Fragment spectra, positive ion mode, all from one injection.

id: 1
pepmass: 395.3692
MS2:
81.072 24
95.087 25 = C7H11+
105.071 25 = C8H9+
107.087 22 = C8H11+
109.103 25 = C8H13+
117.071 17 = C9H9+
123.118 18 = C9H15+
131.086 26 = C10H11+
133.103 47 = C10H13+
145.102 99 = C11H13+
147.118 52 = C11H15+
157.103 26 = C12H13+
159.118 100 = C12H15+
161.134 18 = C12H17+
173.133 19 = C13H17+
199.149 24 = C15H19+
213.165 18 = C16H21+
395.370 74 = C29H47+ precursor
C29H47+; most likely C29H50O2 as [M+H-2H2O]+. No structure assigned. (p = 0.90). Retention time: 9.3 min.

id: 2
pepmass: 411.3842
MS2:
81.074 6
95.086 6 = C7H11+
107.086 7 = C8H11+
109.102 100 = C8H13+
110.105 7
119.086 6 = C9H11+
127.112 5 = C8H15O+
145.103 8 = C11H13+
147.116 8 = C11H15+
159.117 18 = C12H15+
161.134 13 = C12H17+
173.129 7
177.129 6 = C12H17O+
187.150 7 = C14H19+
199.146 9
213.166 5
215.180 5 = C16H23+
395.366 15
C26H51O3+; most likely C26H50O3 as [M+H]+. No structure assigned. A better scan would help confirm this. (p = 0.86). Retention time: 9.3 min.

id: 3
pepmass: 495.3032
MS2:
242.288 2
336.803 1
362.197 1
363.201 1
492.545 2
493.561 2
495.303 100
Composition C29H45NaO3P+; not identified further. Another ion of the same compound would help confirm this. Retention time: 9.3 min.

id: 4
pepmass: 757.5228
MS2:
81.034 1 = C5H5O+
117.092 5 = C6H13O2+
157.122 2 = C9H17O2+
175.132 2 = C9H19O3+
184.074 16
186.126 2
233.176 1
313.201 1
371.237 1
389.254 3
445.240 3 = C19H39N2NaO6P+
447.296 5
505.337 5
563.379 3
621.425 2
679.467 3
737.510 1
757.524 100 = C42H75N2NaO6P+ precursor
Ion formula probably C42H75N2NaO6P+. Another ion of the same compound would help confirm this. (p = 0.89). Retention time: 9.4 min.

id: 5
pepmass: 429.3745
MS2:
95.088 13 = C7H11+
107.086 7 = C8H11+
109.102 16 = C8H13+
133.103 7 = C10H13+
145.104 7
147.119 9
149.096 6 = C10H13O+
149.132 9 = C11H17+
157.101 6 = C12H13+
159.118 13 = C12H15+
161.133 6 = C12H17+
175.113 16 = C12H15O+
185.135 6 = C14H17+
253.197 7
393.353 12 = C29H45+ (loss of 2 H2O)
411.364 35 = C29H47O+ (loss of H2O)
412.368 14
429.375 100 = C29H49O2+ precursor
C29H49O2+; most likely C29H48O2 as [M+H]+. No structure assigned. Likely class: Steroids and steroid derivatives. A better scan would help confirm this. (p = 0.83). Retention time: 9.4 min.
Possible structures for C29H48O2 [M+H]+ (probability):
- CCC(CCC(C)C1CCC2C3C(=O)C=C4CC(O)CCC4(C)C3CCC12C)C(C)C (0.27)
- CCC(CCC(C)C1CCC2C3C(C=O)=C4CC(O)CCC4(C)C3CCC12C)C(C)C (0.08)
- Stigmastane-3,6-dione, CCC(CCC(C)C1CCC2C3CC(=O)C4CC(=O)CCC4(C)C3CCC12C)C(C)C (0.04)
- CCC(CCC(C)C1CCC2C3C(=O)C(=O)C4CCCCC4(C)C3CCC12C)C(C)C (0.03)
- something else (0.58)

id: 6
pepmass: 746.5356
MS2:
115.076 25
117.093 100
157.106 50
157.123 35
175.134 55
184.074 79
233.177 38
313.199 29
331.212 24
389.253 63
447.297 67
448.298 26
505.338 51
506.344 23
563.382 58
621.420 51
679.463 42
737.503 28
No confident match or formula. Retention time: 9.4 min.

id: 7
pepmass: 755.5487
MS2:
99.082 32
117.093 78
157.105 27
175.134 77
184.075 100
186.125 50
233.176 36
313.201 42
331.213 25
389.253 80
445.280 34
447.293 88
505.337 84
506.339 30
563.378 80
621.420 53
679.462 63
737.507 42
By mass alone: 117.093 C6H13O2+, 99.082 C6H11O+. Retention time: 9.5 min.

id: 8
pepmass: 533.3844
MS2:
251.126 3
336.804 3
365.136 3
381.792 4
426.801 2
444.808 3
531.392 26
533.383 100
Ion formula probably C30H54NaO6+. Another ion of the same compound would help confirm this. Retention time: 9.5 min.

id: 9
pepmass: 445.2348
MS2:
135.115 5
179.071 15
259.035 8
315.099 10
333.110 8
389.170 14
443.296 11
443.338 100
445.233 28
Ion formula probably C20H39NaO7P+. A better scan would help confirm this. Some main peaks are unassigned, so the spectrum may be mixed. Retention time: 9.6 min.

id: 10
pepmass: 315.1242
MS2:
105.035 44 = C7H5O+
106.039 5
149.060 100 = C9H9O2+
150.064 10
Likely Diethylene glycol dibenzoate, O=C(OCCOCCOC(=O)c1ccccc1)c1ccccc1 or a close isomer (C18H18O5, [M+H]+). (p = 0.89). Retention time: 9.6 min.
Possible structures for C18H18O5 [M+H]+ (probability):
- Diethylene glycol dibenzoate, O=C(OCCOCCOC(=O)c1ccccc1)c1ccccc1 (0.45)
- something else (0.55)

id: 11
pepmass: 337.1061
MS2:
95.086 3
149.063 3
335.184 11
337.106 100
Ion formula probably C18H18NaO5+. A better scan would help confirm this. Retention time: 9.6 min.

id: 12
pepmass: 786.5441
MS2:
117.092 4 = C6H13O2+
157.105 3
175.134 4 = C9H19O3+
184.074 13
186.124 4 = C11H17NNa+
233.174 2 = C12H25O4+
331.209 2
389.254 4
447.294 6
448.297 2
505.338 5
563.381 5
621.423 5
622.423 2
679.467 3
680.462 2
737.502 3
786.545 100 = C44H78NNaO7P+ precursor
Ion formula probably C44H78NNaO7P+. Another ion of the same compound would help confirm this. (p = 0.73). Retention time: 9.6 min.

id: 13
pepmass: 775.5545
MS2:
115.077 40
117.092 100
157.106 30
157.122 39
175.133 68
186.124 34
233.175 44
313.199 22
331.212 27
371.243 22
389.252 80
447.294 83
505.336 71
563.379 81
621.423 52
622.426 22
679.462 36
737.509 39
Unknown. Retention time: 9.6 min.

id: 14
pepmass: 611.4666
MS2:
171.139 3
205.196 4
405.352 6 = C30H45+
423.364 100 = C30H47O+
424.368 34
425.371 4
C39H63O5+; most likely C39H62O5 as [M+H]+. No structure assigned. (p = 0.89). Retention time: 9.7 min.

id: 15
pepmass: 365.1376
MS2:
93.074 2
95.087 4 = C7H11+
105.034 5 = C7H5O+
109.101 2
144.140 9
163.075 2
243.098 5 = C13H16NaO3+
365.138 100 = C20H22NaO5+ precursor
Ion formula probably C20H22NaO5+. A better scan would help confirm this. (p = 0.89). Retention time: 9.8 min.

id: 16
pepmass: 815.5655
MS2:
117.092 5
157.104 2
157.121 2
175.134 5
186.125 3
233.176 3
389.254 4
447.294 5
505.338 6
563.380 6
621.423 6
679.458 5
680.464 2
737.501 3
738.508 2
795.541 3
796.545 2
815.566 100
Unassigned. Retention time: 9.8 min.

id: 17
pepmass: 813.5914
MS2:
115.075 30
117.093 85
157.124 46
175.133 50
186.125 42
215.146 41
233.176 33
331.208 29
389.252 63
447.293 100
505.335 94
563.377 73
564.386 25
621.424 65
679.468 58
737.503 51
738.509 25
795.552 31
By mass alone: 157.124 C9H17O2+, 117.093 C6H13O2+. Retention time: 9.8 min.

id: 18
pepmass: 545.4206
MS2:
117.091 5 = C6H13O2+
151.075 3
174.071 6
203.093 3
261.106 6
261.147 100
262.149 14
337.106 13
383.334 5
494.003 6
545.418 51 = C32H58NaO5+ precursor
C32H58NaO5+; most likely C32H58O5 as [M+Na]+. No structure assigned. (p = 0.86). Retention time: 9.9 min.
Possible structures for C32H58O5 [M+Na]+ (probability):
- CCCCCCCCCCCCCCCCCC(=O)OC1CCC(C)C23OC(C)C(CC(O)C12C)C3O (in silico) (0.04)
- CCCCCCCCCCCCCCCCCC(=O)OC1CCC(O)C2CC(=O)OC(C)CCCCC12 (in silico) (0.03)
- CCCCCCCCCCCCCCCCCOC1OC2OC3(C)CCC4C(C)CCC(C1C)C24OO3 (in silico) (0.03)
- something else (0.90)

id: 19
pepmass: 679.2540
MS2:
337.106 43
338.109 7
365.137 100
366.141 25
Formula candidates: C31H44NaO15+, score 0.11; C28H43N2O17+, score 0.09. Retention time: 9.9 min.

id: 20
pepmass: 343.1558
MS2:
105.035 88 = C7H5O+
106.036 6
163.077 100 = C10H11O2+
164.081 8
341.265 12
C20H23O5+; most likely C20H22O5 as [M+H]+. No structure assigned. A better scan would help confirm this. (p = 0.73). Retention time: 10.0 min.
Possible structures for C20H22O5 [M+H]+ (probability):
- Di(propylene glycol) dibenzoate, CC(COCC(C)OC(=O)c1ccccc1)OC(=O)c1ccccc1 (0.30)
- 3-(3-benzoyloxypropoxy)propyl benzoate, O=C(OCCCOCCCOC(=O)c1ccccc1)c1ccccc1 (0.18)
- 2-(2-benzoyloxypropoxy)propyl benzoate, CC(COC(=O)c1ccccc1)OCC(C)OC(=O)c1ccccc1 (0.11)
- 3-(2-benzoyloxypropoxy)propyl benzoate, CC(COCCCOC(=O)c1ccccc1)OC(=O)c1ccccc1 (0.09)
- something else (0.32)

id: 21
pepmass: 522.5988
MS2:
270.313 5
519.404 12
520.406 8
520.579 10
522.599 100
Composition C36H76N+; not identified further. A better scan would help confirm this. Retention time: 10.0 min.

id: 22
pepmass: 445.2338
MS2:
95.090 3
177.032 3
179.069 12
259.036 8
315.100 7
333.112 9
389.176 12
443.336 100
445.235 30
Ion formula probably C20H39NaO7P+. A better scan would help confirm this. Some main peaks are unassigned, so the spectrum may be mixed. Retention time: 10.1 min.

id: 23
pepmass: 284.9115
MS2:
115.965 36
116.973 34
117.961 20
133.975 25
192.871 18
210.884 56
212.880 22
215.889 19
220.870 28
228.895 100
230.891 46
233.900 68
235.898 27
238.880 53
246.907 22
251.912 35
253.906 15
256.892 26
Likely inorganic or metal-containing ion. (p = 0.80). Retention time: 10.3 min.

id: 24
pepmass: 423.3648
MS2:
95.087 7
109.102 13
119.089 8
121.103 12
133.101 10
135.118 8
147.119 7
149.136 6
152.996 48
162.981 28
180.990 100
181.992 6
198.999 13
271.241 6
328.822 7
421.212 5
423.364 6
By mass alone: 135.118 C10H15+, 121.103 C9H13+, 109.102 C8H13+, 95.087 C7H11+. Retention time: 10.3 min.

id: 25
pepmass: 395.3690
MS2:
81.071 18 = C6H9+
95.088 20
105.072 33 = C8H9+
109.102 21 = C8H13+
131.086 34 = C10H11+
133.102 44 = C10H13+
145.102 100 = C11H13+
147.117 29 = C11H15+
157.099 17 = C12H13+
159.118 77 = C12H15+
160.122 16
172.170 54
200.203 47
213.163 18 = C16H21+
228.233 47
256.267 29
393.215 16
395.369 62 = C29H47+ precursor
C29H47+; most likely C29H50O2 as [M+H-2H2O]+. No structure assigned. A better scan would help confirm this. (p = 0.81). Retention time: 10.3 min.

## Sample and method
Source: Homo sapiens
Acquired on: maXis
Preparation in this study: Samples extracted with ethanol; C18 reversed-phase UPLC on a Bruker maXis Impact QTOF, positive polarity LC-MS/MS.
Material: oral cavity swab
Method: C18 RP-UPLC maXis Impact positive mode
Clinical group: healthy late preterm infant
MassIVE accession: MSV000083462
